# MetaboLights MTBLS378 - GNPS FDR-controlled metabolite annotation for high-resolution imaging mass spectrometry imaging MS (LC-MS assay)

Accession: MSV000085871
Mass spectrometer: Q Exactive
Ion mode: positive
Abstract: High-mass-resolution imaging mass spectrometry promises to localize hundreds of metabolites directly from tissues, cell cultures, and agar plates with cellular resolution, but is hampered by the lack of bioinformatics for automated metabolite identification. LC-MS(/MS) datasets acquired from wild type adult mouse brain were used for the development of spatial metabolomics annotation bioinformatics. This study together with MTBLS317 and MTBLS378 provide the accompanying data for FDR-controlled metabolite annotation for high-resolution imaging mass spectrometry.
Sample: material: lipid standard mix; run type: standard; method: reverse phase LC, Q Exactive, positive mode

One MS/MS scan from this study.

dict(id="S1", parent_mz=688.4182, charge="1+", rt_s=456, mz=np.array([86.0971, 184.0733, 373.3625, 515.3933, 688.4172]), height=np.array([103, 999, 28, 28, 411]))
Likely the lipid PS 29:3 (C35H62NO10P, [M+H]+).
